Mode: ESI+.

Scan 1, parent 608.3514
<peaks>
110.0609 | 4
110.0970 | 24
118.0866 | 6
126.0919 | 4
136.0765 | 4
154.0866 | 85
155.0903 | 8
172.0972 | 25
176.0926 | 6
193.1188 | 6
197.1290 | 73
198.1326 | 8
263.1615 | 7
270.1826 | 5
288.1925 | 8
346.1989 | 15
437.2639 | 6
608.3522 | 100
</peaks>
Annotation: Low-mass fragments fit 154.0866 C8H12NO2+, 118.0866 C5H12NO2+, 110.0970 C7H12N+. Retention time: 1.6 min.

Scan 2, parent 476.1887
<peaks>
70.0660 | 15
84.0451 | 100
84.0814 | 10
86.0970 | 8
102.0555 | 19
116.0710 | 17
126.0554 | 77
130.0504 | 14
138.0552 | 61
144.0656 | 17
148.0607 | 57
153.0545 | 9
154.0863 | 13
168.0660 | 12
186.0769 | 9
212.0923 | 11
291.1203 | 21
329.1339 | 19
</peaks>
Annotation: [M+H]+ of C19H29N3O11; probably (anNAM)-Ae, CC(=O)NC1C2OCC(O2)C(O)C1OC(C)C(=O)NC(C)C(=O)NC(CCC(=O)O)C(=O)O or a near isomer. Likely class: Carboxylic acids and derivatives. Retention time: 1.6 min.
Ranked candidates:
  (anNAM)-Ae, CC(=O)NC1C2OCC(O2)C(O)C1OC(C)C(=O)NC(C)C(=O)NC(CCC(=O)O)C(=O)O as [M+H]+, p=27%
  CC(=O)NC1C(O)OC(CO)C(O)C1OC(C)C(=O)NC(C)C(=O)NC(CCC(=O)O)C(=O)O as [M+H-H2O]+, p=16%
  something else, p=57%
Peak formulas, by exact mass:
  70.0660 = C4H8N+
  84.0451 = C4H6NO+
  84.0814 = C5H10N+
  86.0970 = C5H12N+
  102.0555 = C4H8NO2+
  116.0710 = C5H10NO2+
  126.0554 = C6H8NO2+
  130.0504 = C5H8NO3+
  138.0552 = C7H8NO2+
  144.0656 = C6H10NO3+
  148.0607 = C5H10NO4+
  153.0545 = C8H9O3+
  154.0863 = C8H12NO2+
  168.0660 = C8H10NO3+
  186.0769 = C8H12NO4+
  212.0923 = C10H14NO4+
  291.1203 = C11H19N2O7+

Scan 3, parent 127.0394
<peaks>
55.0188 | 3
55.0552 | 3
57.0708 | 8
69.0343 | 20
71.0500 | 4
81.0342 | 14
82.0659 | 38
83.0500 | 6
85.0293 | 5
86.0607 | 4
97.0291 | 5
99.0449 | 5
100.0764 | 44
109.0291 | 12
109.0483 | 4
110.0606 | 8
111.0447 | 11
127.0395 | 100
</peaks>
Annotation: The ion is C6H7O3+. A better scan would help confirm this. Retention time: 1.5 min.

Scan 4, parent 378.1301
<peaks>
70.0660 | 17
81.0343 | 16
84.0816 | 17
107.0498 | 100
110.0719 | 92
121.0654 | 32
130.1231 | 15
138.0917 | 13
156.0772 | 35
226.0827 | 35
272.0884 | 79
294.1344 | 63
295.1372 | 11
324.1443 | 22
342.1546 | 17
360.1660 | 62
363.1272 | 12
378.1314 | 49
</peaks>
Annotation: Ion C17H20N3O7+, likely [M+H]+ of C17H19N3O7; structure open. Retention time: 1.6 min.
Peak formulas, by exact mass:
  70.0660 = C4H8N+
  81.0343 = C5H5O+
  84.0816 = C5H10N+
  107.0498 = C7H7O+
  110.0719 = C5H8N3+
  121.0654 = C8H9O+
  138.0917 = C8H12NO+
  156.0772 = C6H10N3O2+
  226.0827 = C9H12N3O4+
  272.0884 = C10H14N3O6+
  294.1344 = C15H20NO5+ (C2N2O2 lost)
  378.1314 = C17H20N3O7+ precursor

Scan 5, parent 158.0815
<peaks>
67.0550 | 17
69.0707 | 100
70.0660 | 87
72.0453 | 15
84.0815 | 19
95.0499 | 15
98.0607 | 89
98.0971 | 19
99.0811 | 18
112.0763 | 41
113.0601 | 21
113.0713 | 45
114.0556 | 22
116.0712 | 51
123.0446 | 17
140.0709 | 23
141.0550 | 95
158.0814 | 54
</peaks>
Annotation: Ion C7H12NO3+, likely [M+H]+ of C7H11NO3; structure open. Retention time: 1.6 min.
Peak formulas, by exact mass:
  67.0550 = C5H7+ (C2H5NO3 lost)
  69.0707 = C5H9+ (C2H3NO3 lost)
  70.0660 = C4H8N+ (C3H4O3 lost)
  72.0453 = C3H6NO+ (C4H6O2 lost)
  84.0815 = C5H10N+ (C2H2O3 lost)
  95.0499 = C6H7O+ (CH5NO2 lost)
  98.0607 = C5H8NO+ (C2H4O2 lost)
  99.0811 = C6H11O+ (CHNO2 lost)
  112.0763 = C6H10NO+ (CH2O2 lost)
  113.0601 = C6H9O2+ (CH3NO lost)
  114.0556 = C5H8NO2+ (C2H4O lost)
  116.0712 = C5H10NO2+ (C2H2O lost)
  123.0446 = C7H7O2+ (H2O + NH3 lost)
  140.0709 = C7H10NO2+ (H2O lost)
  141.0550 = C7H9O3+ (NH3 lost)
  158.0814 = C7H12NO3+ precursor

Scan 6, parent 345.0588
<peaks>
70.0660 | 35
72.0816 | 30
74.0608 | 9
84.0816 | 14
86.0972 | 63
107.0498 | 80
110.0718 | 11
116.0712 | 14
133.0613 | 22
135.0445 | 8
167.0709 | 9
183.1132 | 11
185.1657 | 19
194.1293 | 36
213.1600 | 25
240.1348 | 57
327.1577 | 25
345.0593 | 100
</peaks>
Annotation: Low-mass fragments fit 116.0712 C5H10NO2+, 110.0718 C5H8N3+, 107.0498 C7H7O+, 86.0972 C5H12N+, 84.0816 C5H10N+, 74.0608 C3H8NO+, 72.0816 C4H10N+. Often a marker: 86.0972 (leucine or isoleucine immonium), 84.0816 (lysine or pipecolate immonium); isomers are possible. Retention time: 1.6 min.

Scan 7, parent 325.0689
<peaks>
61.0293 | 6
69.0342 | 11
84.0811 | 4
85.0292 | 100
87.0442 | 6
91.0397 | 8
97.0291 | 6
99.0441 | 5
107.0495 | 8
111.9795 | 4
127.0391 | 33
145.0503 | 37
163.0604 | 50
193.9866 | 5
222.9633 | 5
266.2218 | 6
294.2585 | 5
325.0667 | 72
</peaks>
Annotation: Low-mass fragments fit 145.0503 C6H9O4+, 127.0391 C6H7O3+, 107.0495 C7H7O+, 97.0291 C5H5O2+, 91.0397 C3H7O3+, 87.0442 C4H7O2+, 85.0292 C4H5O2+, 69.0342 C4H5O+. Retention time: 1.6 min.

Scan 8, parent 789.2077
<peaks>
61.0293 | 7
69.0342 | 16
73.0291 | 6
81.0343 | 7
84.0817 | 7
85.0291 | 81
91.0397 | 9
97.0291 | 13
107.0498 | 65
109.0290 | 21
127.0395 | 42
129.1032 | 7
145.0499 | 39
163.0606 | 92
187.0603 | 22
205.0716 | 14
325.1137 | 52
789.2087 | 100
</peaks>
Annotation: Low-mass fragments fit 129.1032 C6H13N2O+, 127.0395 C6H7O3+, 109.0290 C6H5O2+, 107.0498 C7H7O+, 97.0291 C5H5O2+, 91.0397 C3H7O3+, 85.0291 C4H5O2+, 84.0817 C5H10N+, 81.0343 C5H5O+, 73.0291 C3H5O2+, 69.0342 C4H5O+. Retention time: 1.6 min.

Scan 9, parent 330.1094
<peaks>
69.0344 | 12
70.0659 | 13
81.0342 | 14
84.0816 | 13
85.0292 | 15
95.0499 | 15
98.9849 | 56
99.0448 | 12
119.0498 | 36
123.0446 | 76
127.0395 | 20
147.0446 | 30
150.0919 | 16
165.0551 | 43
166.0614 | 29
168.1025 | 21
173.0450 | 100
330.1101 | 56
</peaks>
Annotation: Low-mass fragments fit 166.0614 C7H8N3O2+, 150.0919 C9H12NO+, 127.0395 C6H7O3+, 123.0446 C7H7O2+, 99.0448 C5H7O2+, 95.0499 C6H7O+, 85.0292 C4H5O2+, 84.0816 C5H10N+, 81.0342 C5H5O+, 70.0659 C4H8N+. Retention time: 1.6 min.

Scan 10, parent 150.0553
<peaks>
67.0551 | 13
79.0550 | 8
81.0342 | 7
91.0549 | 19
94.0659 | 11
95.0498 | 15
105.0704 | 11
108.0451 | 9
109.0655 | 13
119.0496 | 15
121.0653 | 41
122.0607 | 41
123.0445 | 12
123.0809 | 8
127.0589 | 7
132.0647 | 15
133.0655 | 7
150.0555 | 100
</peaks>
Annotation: Tentative composition C8H8NO2+. Retention time: 1.5 min.

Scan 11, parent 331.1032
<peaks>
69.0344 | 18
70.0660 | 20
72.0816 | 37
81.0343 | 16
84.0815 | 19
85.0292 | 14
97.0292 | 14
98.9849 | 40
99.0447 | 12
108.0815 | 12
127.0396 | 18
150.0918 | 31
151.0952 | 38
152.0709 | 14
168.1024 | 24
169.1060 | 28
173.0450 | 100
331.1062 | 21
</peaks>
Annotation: Low-mass fragments fit 150.0918 C9H12NO+, 127.0396 C6H7O3+, 108.0815 C7H10N+, 99.0447 C5H7O2+, 97.0292 C5H5O2+, 85.0292 C4H5O2+, 84.0815 C5H10N+, 81.0343 C5H5O+, 72.0816 C4H10N+. Often a marker: 84.0815 (lysine or pipecolate immonium); isomers are possible. Retention time: 1.5 min.

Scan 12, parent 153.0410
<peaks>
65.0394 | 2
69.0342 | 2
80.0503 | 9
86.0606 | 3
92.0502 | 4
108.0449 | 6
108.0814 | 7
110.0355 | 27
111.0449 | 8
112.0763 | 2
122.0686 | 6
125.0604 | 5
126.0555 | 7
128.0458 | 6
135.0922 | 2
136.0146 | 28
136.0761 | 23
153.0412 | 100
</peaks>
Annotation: Tentatively Oxypurinol, O=c1nc2[nH][nH]cc-2c(=O)[nH]1 (C5H4N4O2, [M+H]+). Retention time: 1.6 min.

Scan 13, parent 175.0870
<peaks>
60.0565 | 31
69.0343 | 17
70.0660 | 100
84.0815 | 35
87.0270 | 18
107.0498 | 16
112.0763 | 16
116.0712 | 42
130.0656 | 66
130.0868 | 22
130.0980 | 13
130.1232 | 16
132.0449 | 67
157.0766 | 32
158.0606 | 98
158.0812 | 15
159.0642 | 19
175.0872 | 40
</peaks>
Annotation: Tentative composition C10H11N2O+. Retention time: 1.5 min.
Peak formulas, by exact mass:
  69.0343 = C4H5O+
  70.0660 = C4H8N+
  107.0498 = C7H7O+ (C3H4N2 lost)
  130.0656 = C9H8N+ (CH3NO lost)
  132.0449 = C8H6NO+ (C2H5N lost)
  157.0766 = C10H9N2+ (H2O lost)
  158.0606 = C10H8NO+ (NH3 lost)
  175.0872 = C10H11N2O+ precursor

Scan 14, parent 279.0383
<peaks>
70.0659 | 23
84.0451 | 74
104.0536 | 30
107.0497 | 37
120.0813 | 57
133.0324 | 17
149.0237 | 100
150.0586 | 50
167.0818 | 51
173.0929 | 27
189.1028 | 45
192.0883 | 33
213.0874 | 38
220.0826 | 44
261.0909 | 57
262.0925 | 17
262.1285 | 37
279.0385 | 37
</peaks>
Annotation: Low-mass fragments fit 167.0818 C8H11N2O2+, 149.0237 C8H5O3+, 84.0451 C4H6NO+, 70.0659 C4H8N+. Often a marker: 149.0237 (phthalate), 84.0451 (glutamate or glutamine fragment), 70.0659 (proline immonium); isomers are possible. Retention time: 1.6 min.

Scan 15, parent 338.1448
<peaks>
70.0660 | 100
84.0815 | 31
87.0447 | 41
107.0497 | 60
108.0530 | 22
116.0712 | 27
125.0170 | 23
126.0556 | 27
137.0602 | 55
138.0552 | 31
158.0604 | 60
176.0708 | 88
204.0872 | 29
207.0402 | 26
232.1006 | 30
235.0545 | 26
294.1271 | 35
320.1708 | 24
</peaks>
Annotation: Low-mass fragments fit 138.0552 C7H8NO2+, 126.0556 C6H8NO2+, 116.0712 C5H10NO2+, 107.0497 C7H7O+, 87.0447 C4H7O2+, 84.0815 C5H10N+, 70.0660 C4H8N+. Often a marker: 84.0815 (lysine or pipecolate immonium), 70.0660 (proline immonium); isomers are possible. Retention time: 1.6 min.

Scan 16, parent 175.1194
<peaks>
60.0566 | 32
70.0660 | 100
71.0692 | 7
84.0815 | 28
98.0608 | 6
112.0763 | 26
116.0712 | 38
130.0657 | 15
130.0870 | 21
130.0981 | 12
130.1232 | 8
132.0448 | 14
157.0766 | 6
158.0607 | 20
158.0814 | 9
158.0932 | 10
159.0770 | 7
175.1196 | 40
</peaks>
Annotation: [M+H]+ of C6H14N4O2, probably Arginine, NC(N)=NCCCC(N)C(=O)O. Retention time: 1.6 min.
Ranked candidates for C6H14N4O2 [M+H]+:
  Arginine, NC(N)=NCCCC(N)C(=O)O, p=88%
  something else, p=12%
Peak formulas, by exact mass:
  70.0660 = C4H8N+
  84.0815 = C5H10N+ (CH5N3O2 lost)
  98.0608 = C5H8NO+ (CH7N3O lost)
  116.0712 = C5H10NO2+ (CH5N3 lost)
  130.0981 = C5H12N3O+ (CH3NO lost)
  158.0932 = C6H12N3O2+ (NH3 lost)
  175.1196 = C6H15N4O2+ precursor

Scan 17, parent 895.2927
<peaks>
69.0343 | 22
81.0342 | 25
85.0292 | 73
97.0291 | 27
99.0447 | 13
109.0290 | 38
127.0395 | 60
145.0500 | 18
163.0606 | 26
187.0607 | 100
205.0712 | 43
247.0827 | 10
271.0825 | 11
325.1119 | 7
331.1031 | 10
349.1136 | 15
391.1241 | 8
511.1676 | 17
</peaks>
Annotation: Low-mass fragments fit 145.0500 C6H9O4+, 127.0395 C6H7O3+, 109.0290 C6H5O2+, 99.0447 C5H7O2+, 97.0291 C5H5O2+, 85.0292 C4H5O2+, 81.0342 C5H5O+, 69.0343 C4H5O+. Retention time: 1.5 min.

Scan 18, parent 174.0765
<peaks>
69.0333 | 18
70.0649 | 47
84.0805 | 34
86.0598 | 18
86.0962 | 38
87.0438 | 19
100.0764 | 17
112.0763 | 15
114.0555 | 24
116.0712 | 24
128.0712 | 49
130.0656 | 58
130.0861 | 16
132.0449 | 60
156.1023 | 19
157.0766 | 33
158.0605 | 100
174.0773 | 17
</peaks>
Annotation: Ion C7H12NO4+, likely [M+H]+ of C7H11NO4; structure open. Retention time: 1.5 min.
Peak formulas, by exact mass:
  69.0333 = C4H5O+
  70.0649 = C4H8N+
  84.0805 = C5H10N+ (C2H2O4 lost)
  86.0598 = C4H8NO+ (C3H4O3 lost)
  86.0962 = C5H12N+ (C2O4 lost)
  87.0438 = C4H7O2+ (C3H5NO2 lost)
  100.0764 = C5H10NO+ (C2H2O3 lost)
  112.0763 = C6H10NO+ (CH2O3 lost)
  114.0555 = C5H8NO2+ (C2H4O2 lost)
  116.0712 = C5H10NO2+ (C2H2O2 lost)
  128.0712 = C6H10NO2+ (CH2O2 lost)
  130.0861 = C6H12NO2+ (CO2 lost)
  174.0773 = C7H12NO4+ precursor

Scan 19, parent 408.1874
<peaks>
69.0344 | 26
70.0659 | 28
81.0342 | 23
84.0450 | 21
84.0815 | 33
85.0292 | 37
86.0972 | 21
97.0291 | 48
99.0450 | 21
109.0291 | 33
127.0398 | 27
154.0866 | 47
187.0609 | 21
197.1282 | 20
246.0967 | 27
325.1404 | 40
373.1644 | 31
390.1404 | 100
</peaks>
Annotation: The ion is C17H30NO10+. A better scan would help confirm this. Retention time: 1.5 min.
Peak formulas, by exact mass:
  69.0344 = C4H5O+
  81.0342 = C5H5O+
  85.0292 = C4H5O2+
  97.0291 = C5H5O2+
  99.0450 = C5H7O2+
  109.0291 = C6H5O2+
  127.0398 = C6H7O3+
  154.0866 = C8H12NO2+
  187.0609 = C8H11O5+

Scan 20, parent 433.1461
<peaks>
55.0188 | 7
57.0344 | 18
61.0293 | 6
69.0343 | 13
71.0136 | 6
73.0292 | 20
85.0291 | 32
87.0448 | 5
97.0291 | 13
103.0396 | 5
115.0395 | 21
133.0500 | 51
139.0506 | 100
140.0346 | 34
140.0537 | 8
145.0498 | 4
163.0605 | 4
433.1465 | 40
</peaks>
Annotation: Tentative composition C17H25N2O11+. Retention time: 1.5 min.
Peak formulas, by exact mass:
  55.0188 = C3H3O+
  57.0344 = C3H5O+
  61.0293 = C2H5O2+
  69.0343 = C4H5O+
  71.0136 = C3H3O2+
  73.0292 = C3H5O2+
  85.0291 = C4H5O2+
  87.0448 = C4H7O2+
  97.0291 = C5H5O2+
  103.0396 = C4H7O3+
  115.0395 = C5H7O3+
  133.0500 = C5H9O4+
  139.0506 = C6H7N2O2+
  140.0346 = C6H6NO3+
  433.1465 = C17H25N2O11+ precursor

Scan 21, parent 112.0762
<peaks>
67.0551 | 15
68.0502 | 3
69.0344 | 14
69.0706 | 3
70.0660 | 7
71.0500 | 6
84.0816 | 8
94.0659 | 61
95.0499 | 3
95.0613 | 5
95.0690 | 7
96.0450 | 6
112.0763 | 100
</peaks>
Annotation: Ion C6H10NO+, likely [M+H]+ of C6H9NO; structure open. Retention time: 1.5 min.
Ranked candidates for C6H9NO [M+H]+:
  5-imino-4-methylpent-3-en-2-one, CC(=O)C=C(C)C=N, p=8%
  5-iminohex-3-en-2-one, CC(=N)C=CC(C)=O, p=8%
  something else, p=84%
Peak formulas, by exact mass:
  67.0551 = C5H7+ (CH3NO lost)
  68.0502 = C4H6N+ (C2H4O lost)
  69.0344 = C4H5O+ (C2H5N lost)
  69.0706 = C5H9+ (HNCO lost)
  70.0660 = C4H8N+ (C2H2O lost)
  71.0500 = C4H7O+ (C2H3N lost)
  84.0816 = C5H10N+ (CO lost)
  94.0659 = C6H8N+ (H2O lost)
  95.0499 = C6H7O+ (NH3 lost)
  96.0450 = C5H6NO+ (CH4 lost)
  112.0763 = C6H10NO+ precursor

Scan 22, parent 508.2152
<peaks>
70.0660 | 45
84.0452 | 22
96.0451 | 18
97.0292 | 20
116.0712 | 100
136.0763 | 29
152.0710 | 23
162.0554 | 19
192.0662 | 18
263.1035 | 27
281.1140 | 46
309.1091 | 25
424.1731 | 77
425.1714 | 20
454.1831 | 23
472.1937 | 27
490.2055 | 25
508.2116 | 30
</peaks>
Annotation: Ion C20H34N3O12+, likely [M+H]+ of C20H33N3O12; structure open. Retention time: 1.5 min.
Ranked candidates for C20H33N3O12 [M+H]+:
  CC(O)C(NCC(=O)C(O)C(O)C(O)CO)C(=O)NC(CCC(=O)O)C(=O)N1CCCC1C(=O)O (in silico), p=5%
  CC(O)C(NC(=O)C(CCC(=O)O)NCC(=O)C(O)C(O)C(O)CO)C(=O)N1CCCC1C(=O)O (in silico), p=5%
  something else, p=90%
Peak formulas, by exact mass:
  70.0660 = C4H8N+
  84.0452 = C4H6NO+
  96.0451 = C5H6NO+
  97.0292 = C5H5O2+
  116.0712 = C5H10NO2+
  136.0763 = C8H10NO+
  152.0710 = C8H10NO2+
  162.0554 = C9H8NO2+
  192.0662 = C10H10NO3+
  263.1035 = C13H15N2O4+
  281.1140 = C13H17N2O5+
  424.1731 = C19H26N3O8+ (CH8O4 lost)
  454.1831 = C20H28N3O9+ (3 H2O lost)
  472.1937 = C20H30N3O10+ (2 H2O lost)
  490.2055 = C20H32N3O11+ (H2O lost)
  508.2116 = C20H34N3O12+ precursor

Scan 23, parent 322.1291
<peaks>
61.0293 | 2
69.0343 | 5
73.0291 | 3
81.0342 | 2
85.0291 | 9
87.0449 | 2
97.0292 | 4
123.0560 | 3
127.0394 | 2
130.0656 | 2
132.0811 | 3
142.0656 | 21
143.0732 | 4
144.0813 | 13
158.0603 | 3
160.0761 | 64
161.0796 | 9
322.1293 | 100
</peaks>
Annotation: Ion C16H20NO6+, likely [M+H]+ of C16H19NO6; structure open. Retention time: 1.6 min.
Peak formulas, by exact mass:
  69.0343 = C4H5O+
  73.0291 = C3H5O2+
  85.0291 = C4H5O2+
  97.0292 = C5H5O2+
  132.0811 = C9H10N+
  142.0656 = C10H8N+
  144.0813 = C10H10N+
  158.0603 = C10H8NO+
  160.0761 = C10H10NO+
  322.1293 = C16H20NO6+ precursor

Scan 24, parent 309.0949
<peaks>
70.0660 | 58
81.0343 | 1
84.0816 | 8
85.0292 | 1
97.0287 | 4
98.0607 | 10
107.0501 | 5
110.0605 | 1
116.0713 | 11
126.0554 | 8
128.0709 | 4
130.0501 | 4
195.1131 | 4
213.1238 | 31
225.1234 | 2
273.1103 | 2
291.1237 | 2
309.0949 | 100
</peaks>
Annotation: Low-mass fragments fit 130.0501 C5H8NO3+, 128.0709 C6H10NO2+, 126.0554 C6H8NO2+, 116.0713 C5H10NO2+, 107.0501 C7H7O+, 98.0607 C5H8NO+, 97.0287 C5H5O2+, 84.0816 C5H10N+, 70.0660 C4H8N+. Often a marker: 70.0660 (proline immonium); isomers are possible. Retention time: 1.6 min.

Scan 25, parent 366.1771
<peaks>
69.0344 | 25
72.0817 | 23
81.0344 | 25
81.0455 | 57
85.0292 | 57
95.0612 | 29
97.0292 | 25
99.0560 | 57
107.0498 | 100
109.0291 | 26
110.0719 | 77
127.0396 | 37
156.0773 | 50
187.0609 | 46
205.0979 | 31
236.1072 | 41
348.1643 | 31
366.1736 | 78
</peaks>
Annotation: Tentative formulas, best first: C16H24N5O5+, score 0.29. Low-mass fragments fit 156.0773 C6H10N3O2+, 127.0396 C6H7O3+, 110.0719 C5H8N3+, 109.0291 C6H5O2+, 107.0498 C7H7O+, 99.0560 C4H7N2O+, 97.0292 C5H5O2+, 95.0612 C5H7N2+, 85.0292 C4H5O2+, 81.0455 C4H5N2+. Often a marker: 110.0719 (histidine immonium); isomers are possible. Retention time: 1.5 min.

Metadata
Species: Cyrtopodium glutiniferum
Instrument: Q Exactive Plus
Preparation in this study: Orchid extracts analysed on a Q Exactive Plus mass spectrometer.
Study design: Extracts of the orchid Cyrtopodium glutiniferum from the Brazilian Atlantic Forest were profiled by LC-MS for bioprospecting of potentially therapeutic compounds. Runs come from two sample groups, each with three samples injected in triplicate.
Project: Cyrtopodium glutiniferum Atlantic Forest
